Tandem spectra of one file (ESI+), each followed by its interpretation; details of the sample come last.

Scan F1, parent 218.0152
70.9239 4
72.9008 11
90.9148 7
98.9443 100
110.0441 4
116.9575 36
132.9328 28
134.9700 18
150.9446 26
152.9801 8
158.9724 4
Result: Likely inorganic or metal-containing ion. Estimated probability 0.80. RT 498 s.

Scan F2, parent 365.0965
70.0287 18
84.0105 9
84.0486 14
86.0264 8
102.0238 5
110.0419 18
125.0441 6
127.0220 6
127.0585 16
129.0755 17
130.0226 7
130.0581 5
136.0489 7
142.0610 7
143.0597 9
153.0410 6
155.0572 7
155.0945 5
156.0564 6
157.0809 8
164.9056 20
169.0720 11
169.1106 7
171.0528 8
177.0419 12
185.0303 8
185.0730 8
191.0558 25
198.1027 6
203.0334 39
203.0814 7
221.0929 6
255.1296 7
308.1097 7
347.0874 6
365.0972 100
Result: No formula scored well. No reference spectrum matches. RT 583 s.

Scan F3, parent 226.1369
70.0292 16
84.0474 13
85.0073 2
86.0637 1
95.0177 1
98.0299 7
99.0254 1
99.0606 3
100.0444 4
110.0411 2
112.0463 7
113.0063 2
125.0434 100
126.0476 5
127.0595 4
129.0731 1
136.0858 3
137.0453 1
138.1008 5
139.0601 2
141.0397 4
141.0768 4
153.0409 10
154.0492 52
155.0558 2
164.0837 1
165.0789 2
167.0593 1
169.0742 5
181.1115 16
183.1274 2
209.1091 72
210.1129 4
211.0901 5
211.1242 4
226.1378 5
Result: Neutral losses: NH3 to 209.1091. No formula scored well. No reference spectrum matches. RT 589 s.

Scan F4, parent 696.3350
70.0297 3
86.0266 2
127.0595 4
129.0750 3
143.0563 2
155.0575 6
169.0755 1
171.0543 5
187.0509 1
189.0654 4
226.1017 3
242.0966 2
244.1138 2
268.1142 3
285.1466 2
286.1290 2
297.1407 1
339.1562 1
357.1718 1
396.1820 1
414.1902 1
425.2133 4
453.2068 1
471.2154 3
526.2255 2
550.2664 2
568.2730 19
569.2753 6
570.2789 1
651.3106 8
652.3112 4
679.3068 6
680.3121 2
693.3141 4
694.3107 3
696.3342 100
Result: Neutral losses: NH3 to 679.3068, CH3NO to 651.3106. No formula scored well. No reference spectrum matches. RT 591 s.

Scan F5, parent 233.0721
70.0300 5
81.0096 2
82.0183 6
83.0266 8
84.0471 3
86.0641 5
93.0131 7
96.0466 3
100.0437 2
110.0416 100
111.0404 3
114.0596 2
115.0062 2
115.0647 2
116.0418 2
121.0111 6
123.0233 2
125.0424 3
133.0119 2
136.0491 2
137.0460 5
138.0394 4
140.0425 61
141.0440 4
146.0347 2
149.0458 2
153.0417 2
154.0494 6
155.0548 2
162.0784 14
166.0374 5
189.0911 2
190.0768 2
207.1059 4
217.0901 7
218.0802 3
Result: No formula scored well. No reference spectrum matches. RT 598 s.

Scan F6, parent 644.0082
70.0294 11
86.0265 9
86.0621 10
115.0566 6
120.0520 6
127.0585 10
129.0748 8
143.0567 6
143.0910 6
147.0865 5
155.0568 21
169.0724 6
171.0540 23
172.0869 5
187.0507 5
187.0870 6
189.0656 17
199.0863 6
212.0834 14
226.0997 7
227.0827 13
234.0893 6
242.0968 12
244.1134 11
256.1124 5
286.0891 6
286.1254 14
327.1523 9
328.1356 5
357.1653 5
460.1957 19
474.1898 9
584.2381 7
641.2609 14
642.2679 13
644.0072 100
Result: No formula scored well. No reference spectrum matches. RT 601 s.

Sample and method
Source given for the study: Skin microbe isolates
MS platform: impact HD
Sample metadata: material: culture extract of skin isolate; setting: human skin isolate; medium: TSB; extract: SPE HLB, 100% MeOH elution
Data set: Human Skin Microbiome Isolates
